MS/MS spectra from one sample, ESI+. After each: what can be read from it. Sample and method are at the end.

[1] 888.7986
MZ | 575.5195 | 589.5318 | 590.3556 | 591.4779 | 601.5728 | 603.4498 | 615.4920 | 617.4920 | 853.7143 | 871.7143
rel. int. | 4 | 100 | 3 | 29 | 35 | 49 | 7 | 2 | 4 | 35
Ion formula probably C56H106NO6+. It comes off at 27.7 min.

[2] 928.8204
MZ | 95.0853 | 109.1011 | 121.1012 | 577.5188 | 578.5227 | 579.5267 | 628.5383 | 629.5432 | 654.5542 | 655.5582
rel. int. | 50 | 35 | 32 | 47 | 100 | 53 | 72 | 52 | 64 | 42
Composition C59H108NO6+; not identified further. The selected precursor is its M+2 isotope peak. Confidence 0.92. It comes off at 27.8 min.

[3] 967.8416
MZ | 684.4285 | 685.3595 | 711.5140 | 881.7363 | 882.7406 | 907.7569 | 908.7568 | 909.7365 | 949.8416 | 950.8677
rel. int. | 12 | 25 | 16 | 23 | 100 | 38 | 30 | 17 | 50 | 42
Ion formula probably C61H111N2O6+. Another ion of the same compound would help confirm this. It comes off at 27.9 min.

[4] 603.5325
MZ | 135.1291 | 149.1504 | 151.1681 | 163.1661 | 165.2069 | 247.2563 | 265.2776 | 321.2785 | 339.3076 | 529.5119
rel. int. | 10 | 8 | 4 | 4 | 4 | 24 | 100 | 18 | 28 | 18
Ion formula probably C39H71O4+. This scan alone may not settle the call. Some main peaks are unassigned, so the spectrum may be mixed. It comes off at 28.0 min.

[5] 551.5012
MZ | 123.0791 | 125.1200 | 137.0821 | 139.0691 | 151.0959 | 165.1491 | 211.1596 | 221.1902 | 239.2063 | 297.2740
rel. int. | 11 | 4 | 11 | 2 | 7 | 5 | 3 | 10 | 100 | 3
Composition C35H67O4+; not identified further. This scan alone may not settle the call. It comes off at 28.1 min.

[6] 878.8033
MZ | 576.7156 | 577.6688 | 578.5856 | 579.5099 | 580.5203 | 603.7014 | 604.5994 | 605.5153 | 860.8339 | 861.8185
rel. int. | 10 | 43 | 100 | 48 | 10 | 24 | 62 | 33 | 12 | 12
Ion formula probably C55H106NO6+. The selected precursor is its M+2 isotope peak. It comes off at 28.1 min.

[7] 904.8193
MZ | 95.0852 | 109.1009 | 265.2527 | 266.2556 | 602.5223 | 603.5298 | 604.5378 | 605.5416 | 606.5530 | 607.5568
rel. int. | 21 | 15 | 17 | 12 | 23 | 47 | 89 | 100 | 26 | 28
Ion formula probably C57H108NO6+. The selected precursor is its M+2 isotope peak. It comes off at 28.1 min.

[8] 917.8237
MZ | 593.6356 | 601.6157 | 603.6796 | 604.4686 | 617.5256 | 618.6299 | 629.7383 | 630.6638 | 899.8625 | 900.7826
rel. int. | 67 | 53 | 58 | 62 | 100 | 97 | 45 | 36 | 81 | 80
Ion formula probably C57H109N2O6+. This scan alone may not settle the call. It comes off at 28.1 min.

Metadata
Sample origin: Homo sapiens
Preparation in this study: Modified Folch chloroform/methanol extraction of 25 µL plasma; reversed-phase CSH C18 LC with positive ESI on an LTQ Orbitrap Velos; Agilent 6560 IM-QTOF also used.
Material: plasma
Extract: modified Folch chloroform/methanol
Method: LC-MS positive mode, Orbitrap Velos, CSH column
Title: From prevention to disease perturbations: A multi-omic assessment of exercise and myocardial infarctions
